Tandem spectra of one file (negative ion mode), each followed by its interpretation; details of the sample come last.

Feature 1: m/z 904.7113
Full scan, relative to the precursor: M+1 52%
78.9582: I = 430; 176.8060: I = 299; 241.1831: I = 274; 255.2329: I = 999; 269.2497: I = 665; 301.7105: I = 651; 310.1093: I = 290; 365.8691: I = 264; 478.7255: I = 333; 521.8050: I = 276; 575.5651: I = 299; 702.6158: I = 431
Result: Ion formula probably C50H98NO12-. tR 13.3 min.

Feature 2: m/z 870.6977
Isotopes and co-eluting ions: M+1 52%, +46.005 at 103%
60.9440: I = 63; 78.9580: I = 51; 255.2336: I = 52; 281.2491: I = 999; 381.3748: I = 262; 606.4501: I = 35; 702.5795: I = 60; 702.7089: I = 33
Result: Likely the lipid PC 42:1 (C50H98NO8P, [M-H]-). Confidence 0.77. tR 13.3 min.
Fragment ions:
255.2336: C16H31O2-
281.2491: C18H33O2-
381.3748: C25H49O2-

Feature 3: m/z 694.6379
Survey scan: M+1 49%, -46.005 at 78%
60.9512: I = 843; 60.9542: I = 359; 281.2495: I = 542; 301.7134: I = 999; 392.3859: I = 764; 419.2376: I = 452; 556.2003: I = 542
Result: Ion formula probably C43H84NO5-. A better scan would help confirm this. Much of the strong signal is not assigned to this ion. tR 13.4 min.

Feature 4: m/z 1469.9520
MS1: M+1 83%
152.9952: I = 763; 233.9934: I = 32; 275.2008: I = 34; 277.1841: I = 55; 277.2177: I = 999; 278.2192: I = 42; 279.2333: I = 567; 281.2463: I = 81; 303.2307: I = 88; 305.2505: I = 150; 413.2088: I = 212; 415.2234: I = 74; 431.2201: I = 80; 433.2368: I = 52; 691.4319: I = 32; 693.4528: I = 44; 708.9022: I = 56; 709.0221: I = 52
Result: Ion formula probably C83H139O17P2-. Confidence 0.73. tR 13.4 min.
Fragment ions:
277.2177: C18H29O2-
279.2333: C18H31O2-
305.2505: C20H33O2-
433.2368: C21H38O7P-

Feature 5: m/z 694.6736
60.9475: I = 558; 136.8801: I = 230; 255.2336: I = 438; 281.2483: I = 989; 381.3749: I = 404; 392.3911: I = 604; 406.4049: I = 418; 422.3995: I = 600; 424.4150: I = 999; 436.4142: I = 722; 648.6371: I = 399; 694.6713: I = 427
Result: Ion formula probably C44H88NO4-. The spectrum may be mixed. tR 13.4 min.

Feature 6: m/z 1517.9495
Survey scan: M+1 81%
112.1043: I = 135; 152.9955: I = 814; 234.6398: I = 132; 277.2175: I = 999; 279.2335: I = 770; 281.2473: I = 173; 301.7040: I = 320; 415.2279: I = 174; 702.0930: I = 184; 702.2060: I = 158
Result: Ion formula probably C85H140NaO17P2-. Another ion of the same compound would help confirm this. tR 13.4 min.

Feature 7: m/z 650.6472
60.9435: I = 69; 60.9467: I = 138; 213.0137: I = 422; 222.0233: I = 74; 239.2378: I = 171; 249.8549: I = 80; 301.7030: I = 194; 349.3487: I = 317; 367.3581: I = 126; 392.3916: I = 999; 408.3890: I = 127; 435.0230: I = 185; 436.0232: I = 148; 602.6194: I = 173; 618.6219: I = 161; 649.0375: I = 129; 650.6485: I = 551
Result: Likely the lipid Cer 42:0;O2 (C42H85NO3, [M-H]-). The spectrum may be mixed. tR 13.5 min.

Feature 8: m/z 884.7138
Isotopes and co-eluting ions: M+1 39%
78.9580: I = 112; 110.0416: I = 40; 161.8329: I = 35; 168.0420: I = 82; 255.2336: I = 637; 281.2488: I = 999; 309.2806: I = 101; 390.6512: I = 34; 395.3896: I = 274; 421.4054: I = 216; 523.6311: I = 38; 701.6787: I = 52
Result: Ion formula probably C51H99NO8P-. tR 13.5 min.

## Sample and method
Organism: Danio rerio
Instrument: Thermo Q Exactive HF-X Orbitrap
Study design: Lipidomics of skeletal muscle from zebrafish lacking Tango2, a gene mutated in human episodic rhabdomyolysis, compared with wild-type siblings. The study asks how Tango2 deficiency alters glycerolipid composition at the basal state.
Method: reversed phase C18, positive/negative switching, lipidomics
Genotype: tango2 mutant
Material: muscle
Time: 4 weeks
Run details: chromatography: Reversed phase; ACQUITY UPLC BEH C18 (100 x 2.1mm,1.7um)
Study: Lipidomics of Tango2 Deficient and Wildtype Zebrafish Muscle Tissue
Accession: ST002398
